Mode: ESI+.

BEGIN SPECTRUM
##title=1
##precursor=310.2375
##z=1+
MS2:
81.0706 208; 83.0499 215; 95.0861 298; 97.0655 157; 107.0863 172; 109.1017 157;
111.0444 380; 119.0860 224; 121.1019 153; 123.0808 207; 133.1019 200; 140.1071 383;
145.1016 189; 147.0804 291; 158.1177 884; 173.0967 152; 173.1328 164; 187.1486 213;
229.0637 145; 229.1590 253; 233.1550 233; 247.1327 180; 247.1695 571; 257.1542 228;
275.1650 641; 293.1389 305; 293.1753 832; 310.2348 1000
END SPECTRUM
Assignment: Fragments with one fitting formula: 123.0808 C8H11O+, 121.1019 C9H13+, 119.0860 C9H11+, 111.0444 C6H7O2+, 109.1017 C8H13+, 107.0863 C8H11+, 97.0655 C6H9O+, 95.0861 C7H11+, 83.0499 C5H7O+, 81.0706 C6H9+. No formula scored well. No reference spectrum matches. Observed at 536 s.

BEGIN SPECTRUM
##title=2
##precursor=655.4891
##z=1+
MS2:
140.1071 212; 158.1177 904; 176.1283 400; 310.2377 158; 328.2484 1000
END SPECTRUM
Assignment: Ion formula C36H67N2O8+; adduct and structure open. Estimated probability 0.99. Observed at 535 s.
Peak formulas, by exact mass: 176.1283 C8H18NO3+ | 158.1177 C8H16NO2+ | 140.1071 C8H14NO+

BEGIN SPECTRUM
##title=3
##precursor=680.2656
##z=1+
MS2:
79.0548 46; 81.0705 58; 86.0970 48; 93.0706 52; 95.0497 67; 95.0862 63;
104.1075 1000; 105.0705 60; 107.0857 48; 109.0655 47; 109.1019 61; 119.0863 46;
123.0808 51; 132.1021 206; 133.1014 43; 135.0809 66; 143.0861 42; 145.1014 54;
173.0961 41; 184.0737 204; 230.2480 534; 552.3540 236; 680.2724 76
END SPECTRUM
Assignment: Fragments with one fitting formula: 135.0809 C9H11O+, 132.1021 C6H14NO2+, 123.0808 C8H11O+, 109.1019 C8H13+, 105.0705 C8H9+, 104.1075 C5H14NO+, 95.0862 C7H11+, 95.0497 C6H7O+, 93.0706 C7H9+, 81.0705 C6H9+. Commonly read as 104.1075 (choline), though other structures fit. No formula scored well. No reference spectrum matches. Observed at 561 s.

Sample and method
Source given for the study: environmental samples
Acquired on: Q Exactive
Preparation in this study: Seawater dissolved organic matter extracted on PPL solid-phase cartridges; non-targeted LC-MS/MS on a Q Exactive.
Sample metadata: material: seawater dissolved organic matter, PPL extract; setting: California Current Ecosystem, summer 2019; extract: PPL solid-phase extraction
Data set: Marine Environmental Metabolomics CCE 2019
